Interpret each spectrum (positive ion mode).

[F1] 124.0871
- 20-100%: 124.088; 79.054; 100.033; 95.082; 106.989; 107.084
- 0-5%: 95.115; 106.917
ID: Likely formula C6H9N3 ([M+H]+, ion C6H10N3+). RT 182 s.

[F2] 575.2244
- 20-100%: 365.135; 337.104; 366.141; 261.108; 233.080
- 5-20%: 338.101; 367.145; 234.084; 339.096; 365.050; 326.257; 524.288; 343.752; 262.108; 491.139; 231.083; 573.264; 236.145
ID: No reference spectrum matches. Candidate ion formulas, none certain: C28H35N2O11+ 0.08. RT 159 s.

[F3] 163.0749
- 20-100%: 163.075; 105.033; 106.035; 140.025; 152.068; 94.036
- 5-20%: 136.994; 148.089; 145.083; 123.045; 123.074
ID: Ion formula C10H11O2+; adduct and structure open. This scan alone may not settle the call. RT 157 s.

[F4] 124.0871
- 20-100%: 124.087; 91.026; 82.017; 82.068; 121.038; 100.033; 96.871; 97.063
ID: Best ion formula, uncertain: C6H10N3+. RT 202 s.

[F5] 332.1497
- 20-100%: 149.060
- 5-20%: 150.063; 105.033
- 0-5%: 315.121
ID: Ion formula C18H22NO5+; adduct and structure open. This scan alone may not settle the call. RT 189 s.
Fragment ions: 149.060: C9H9O2+ | 105.033: C7H5O+

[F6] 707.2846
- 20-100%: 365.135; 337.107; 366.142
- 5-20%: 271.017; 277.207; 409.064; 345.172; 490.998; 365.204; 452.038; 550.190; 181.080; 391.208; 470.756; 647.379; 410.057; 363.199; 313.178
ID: Best ion formula, uncertain: C40H44NaO10+. Another ion of the same compound would help confirm this. RT 220 s.

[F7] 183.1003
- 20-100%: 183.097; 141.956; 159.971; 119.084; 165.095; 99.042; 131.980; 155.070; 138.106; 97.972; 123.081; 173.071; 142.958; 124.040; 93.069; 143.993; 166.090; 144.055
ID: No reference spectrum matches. Formula: undetermined. Losses from the precursor: CH2O2 + H2O to 119.084. Fragments with one fitting formula: 124.040 C6H6NO2+. RT 181 s.

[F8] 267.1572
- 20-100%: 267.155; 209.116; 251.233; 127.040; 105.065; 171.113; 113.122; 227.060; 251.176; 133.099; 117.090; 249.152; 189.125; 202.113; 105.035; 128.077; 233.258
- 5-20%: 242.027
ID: Best ion formula, uncertain: C13H24NaO4+. RT 173 s.

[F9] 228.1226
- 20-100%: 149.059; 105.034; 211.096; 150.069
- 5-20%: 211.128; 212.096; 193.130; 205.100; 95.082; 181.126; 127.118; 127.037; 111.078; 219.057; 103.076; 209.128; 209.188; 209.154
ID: Best ion formula, uncertain: C11H18NO4+. RT 199 s.
Fragment ions: 211.096: C11H15O4+ (loss of NH3) | 149.059: C9H9O2+ (loss of C2H9NO2) | 105.034: C7H5O+ | 103.076: C5H11O2+
Candidates for C11H14O4 [M+NH4]+, with the chance of each: 0.13 2-(2-Hydroxyethoxy)ethyl benzoate, O=C(OCCOCCO)c1ccccc1 | 0.87 something else

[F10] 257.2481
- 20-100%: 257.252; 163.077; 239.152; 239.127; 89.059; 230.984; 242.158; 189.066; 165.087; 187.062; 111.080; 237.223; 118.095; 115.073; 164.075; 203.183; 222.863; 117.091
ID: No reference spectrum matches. Formula: undetermined. Fragments with one fitting formula: 89.059 C4H9O2+. RT 169 s.

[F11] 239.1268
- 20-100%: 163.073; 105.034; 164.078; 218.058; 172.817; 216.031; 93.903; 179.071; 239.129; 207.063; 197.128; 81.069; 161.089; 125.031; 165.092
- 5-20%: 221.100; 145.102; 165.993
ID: Best ion formula, uncertain: C13H19O4+. This scan alone may not settle the call. Some main peaks are unassigned, so the spectrum may be mixed. RT 210 s.

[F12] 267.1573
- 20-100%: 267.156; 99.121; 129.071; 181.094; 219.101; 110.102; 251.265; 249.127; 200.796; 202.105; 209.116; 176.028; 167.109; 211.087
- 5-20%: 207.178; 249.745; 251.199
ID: Best ion formula, uncertain: C13H24NaO4+. This scan alone may not settle the call. Some main peaks are unassigned, so the spectrum may be mixed. RT 170 s.

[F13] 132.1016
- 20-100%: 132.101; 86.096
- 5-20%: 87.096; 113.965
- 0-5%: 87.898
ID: [M+H]+ of C6H13NO2; a weak lead is Leucine, CC(C)CC(N)C(=O)O or something close to it. RT 157 s.
Fragment ions: 132.101: C6H14NO2+ precursor | 86.096: C5H12N+ (loss of CH2O2)
Candidates for C6H13NO2 [M+H]+, with the chance of each: 0.61 Leucine, CC(C)CC(N)C(=O)O | 0.07 Isoleucine, CCC(C)C(N)C(=O)O | 0.32 something else

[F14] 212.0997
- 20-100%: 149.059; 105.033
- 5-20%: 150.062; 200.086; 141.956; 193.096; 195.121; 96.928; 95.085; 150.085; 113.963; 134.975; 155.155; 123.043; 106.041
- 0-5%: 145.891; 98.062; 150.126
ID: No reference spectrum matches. Formula: undetermined. RT 175 s.

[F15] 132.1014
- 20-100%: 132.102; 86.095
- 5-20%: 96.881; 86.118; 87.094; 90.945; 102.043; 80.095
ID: Best ion formula, uncertain: C6H14NO2+. This scan alone may not settle the call. RT 153 s.

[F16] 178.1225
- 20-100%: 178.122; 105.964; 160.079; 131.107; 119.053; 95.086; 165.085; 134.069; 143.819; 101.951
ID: Best ion formula, uncertain: C11H16NO+. The call may need more than this one scan. Some main peaks are unassigned, so the spectrum may be mixed. RT 173 s.

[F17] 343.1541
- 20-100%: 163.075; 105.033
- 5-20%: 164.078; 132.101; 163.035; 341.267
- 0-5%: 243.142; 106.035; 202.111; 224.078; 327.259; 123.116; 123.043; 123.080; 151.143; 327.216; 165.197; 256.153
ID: [M+H]+ of C20H22O5; best candidate, uncertain: Di(propylene glycol) dibenzoate, CC(COCC(C)OC(=O)c1ccccc1)OC(=O)c1ccccc1. This scan alone may not settle the call. RT 153 s.
Fragment ions: 163.075: C10H11O2+ | 123.116: C9H15+ | 123.080: C8H11O+ | 105.033: C7H5O+
Candidates for C20H22O5 [M+H]+, with the chance of each: 0.50 Di(propylene glycol) dibenzoate, CC(COCC(C)OC(=O)c1ccccc1)OC(=O)c1ccccc1 | 0.07 3-(3-benzoyloxypropoxy)propyl benzoate, O=C(OCCCOCCCOC(=O)c1ccccc1)c1ccccc1 | 0.07 2-(2-benzoyloxypropoxy)propyl benzoate, CC(COC(=O)c1ccccc1)OCC(C)OC(=O)c1ccccc1 | 0.36 something else

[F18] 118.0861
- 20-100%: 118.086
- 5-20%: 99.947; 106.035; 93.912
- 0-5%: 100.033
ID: Best ion formula, uncertain: C5H12NO2+. This scan alone may not settle the call. RT 165 s.

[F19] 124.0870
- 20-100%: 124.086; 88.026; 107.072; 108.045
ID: Best ion formula, uncertain: C6H10N3+. RT 193 s.

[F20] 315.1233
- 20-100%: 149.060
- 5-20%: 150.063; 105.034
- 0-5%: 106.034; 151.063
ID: Likely formula C18H18O5 ([M+H]+, ion C18H19O5+). This scan alone may not settle the call. RT 149 s.
Fragment ions: 149.060: C9H9O2+ | 105.034: C7H5O+
Candidates for C18H18O5 [M+H]+, with the chance of each: 0.17 Diethylene glycol dibenzoate, O=C(OCCOCCOC(=O)c1ccccc1)c1ccccc1 | 0.83 something else

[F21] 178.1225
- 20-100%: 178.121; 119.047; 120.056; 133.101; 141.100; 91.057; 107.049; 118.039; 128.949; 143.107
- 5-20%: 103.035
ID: Best ion formula, uncertain: C11H16NO+. RT 184 s.

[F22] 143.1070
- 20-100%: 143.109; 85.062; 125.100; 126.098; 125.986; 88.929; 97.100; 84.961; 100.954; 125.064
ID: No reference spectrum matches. Formula: undetermined. Losses from the precursor: CH2O2 to 97.100. Fragments with one fitting formula: 97.100 C7H13+. RT 160 s.

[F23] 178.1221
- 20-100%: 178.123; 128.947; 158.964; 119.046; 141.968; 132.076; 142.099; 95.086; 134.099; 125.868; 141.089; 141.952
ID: Best ion formula, uncertain: C11H16NO+. The call may need more than this one scan. Some main peaks are unassigned, so the spectrum may be mixed. RT 171 s.

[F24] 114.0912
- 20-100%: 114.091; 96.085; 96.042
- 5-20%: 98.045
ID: Ion formula C6H12NO+; adduct and structure open. RT 179 s.

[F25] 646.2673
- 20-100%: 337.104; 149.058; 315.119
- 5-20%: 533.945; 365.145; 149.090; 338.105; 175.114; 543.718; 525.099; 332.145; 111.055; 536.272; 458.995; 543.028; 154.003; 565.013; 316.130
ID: Best ion formula, uncertain: C36H40NO10+. Another ion of the same compound would help confirm this. RT 176 s.

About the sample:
Organism or sample type: Homo sapiens
Mass spectrometer: maXis
Preparation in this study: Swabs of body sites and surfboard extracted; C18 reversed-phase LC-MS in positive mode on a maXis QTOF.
Material: surfboard surface swab
Method: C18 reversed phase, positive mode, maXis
Dataset: Surferbiome Ireland
